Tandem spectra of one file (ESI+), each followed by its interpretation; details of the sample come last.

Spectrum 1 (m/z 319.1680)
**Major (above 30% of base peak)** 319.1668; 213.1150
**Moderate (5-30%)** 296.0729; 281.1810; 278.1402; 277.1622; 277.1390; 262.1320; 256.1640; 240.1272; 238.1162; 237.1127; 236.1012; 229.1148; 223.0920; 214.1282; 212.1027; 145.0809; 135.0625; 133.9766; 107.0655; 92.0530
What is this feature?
Best ion formula, uncertain: C20H24NaO2+. Another ion of the same compound would help confirm this. Much of the strong signal is not assigned to this ion. Retention 12.2 min.

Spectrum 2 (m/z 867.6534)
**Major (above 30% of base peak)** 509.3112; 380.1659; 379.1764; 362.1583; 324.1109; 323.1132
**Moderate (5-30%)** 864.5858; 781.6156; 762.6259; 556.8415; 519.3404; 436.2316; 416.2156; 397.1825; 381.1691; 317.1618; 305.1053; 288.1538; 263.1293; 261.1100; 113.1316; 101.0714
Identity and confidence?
By mass alone: 113.1316 C8H17+, 101.0714 C4H9N2O+. No formula scored well. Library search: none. Retention 12.2 min.

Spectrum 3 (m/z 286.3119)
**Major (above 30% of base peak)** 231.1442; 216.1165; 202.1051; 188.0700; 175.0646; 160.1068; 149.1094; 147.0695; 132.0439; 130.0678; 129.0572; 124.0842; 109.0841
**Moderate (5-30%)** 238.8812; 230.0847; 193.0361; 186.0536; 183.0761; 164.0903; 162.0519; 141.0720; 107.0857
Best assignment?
No formula scored well. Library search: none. Retention 12.4 min.

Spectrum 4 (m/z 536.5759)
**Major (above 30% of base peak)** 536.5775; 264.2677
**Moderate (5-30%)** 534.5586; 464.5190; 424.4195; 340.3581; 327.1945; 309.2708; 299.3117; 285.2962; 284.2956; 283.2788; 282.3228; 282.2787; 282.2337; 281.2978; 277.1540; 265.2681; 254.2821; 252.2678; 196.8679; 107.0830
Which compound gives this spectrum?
Best ion formula, uncertain: C36H74NO+. This scan alone may not settle the call. Retention 12.6 min.

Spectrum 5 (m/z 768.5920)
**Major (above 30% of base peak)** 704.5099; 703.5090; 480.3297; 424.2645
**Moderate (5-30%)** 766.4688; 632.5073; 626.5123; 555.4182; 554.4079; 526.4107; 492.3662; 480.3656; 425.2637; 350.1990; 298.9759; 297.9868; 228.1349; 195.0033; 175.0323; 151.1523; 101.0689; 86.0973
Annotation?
By mass alone: 86.0973 C5H12N+. Often a marker: 86.0973 (leucine or isoleucine immonium); isomers are possible. No formula scored well. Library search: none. Retention 12.7 min.

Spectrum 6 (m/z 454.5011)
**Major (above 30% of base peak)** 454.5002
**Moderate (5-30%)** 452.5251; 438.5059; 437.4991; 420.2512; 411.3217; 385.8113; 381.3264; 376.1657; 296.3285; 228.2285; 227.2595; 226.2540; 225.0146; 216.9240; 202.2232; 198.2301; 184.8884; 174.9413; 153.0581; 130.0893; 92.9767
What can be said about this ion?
Best ion formula, uncertain: C30H64NO+. This scan alone may not settle the call. Much of the strong signal is not assigned to this ion. Retention 12.8 min.

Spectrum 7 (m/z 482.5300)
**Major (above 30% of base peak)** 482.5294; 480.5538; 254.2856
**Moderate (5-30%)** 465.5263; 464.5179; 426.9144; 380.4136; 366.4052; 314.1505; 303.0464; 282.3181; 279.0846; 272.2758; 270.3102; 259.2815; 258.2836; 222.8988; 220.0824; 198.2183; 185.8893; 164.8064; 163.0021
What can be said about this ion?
Mass differences fit H2O to 464.5179. No formula scored well. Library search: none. Retention 12.9 min.

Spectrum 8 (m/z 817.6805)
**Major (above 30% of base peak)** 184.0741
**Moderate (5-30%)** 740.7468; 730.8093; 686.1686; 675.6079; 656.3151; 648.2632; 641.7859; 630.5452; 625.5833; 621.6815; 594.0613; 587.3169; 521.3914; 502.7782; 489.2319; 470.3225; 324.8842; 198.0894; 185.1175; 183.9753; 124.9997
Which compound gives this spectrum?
A weak lead: PC O-38:2, C46H90NO7P, [M+NH4]+. Retention 13.5 min.

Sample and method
Organism listed for the study: Homo sapiens
Acquired on: maXis
Preparation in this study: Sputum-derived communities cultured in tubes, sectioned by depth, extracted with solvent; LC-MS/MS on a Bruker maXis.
Treatment: untreated
Material: sputum culture section
Title: 3D WinCF Tubes
Accession: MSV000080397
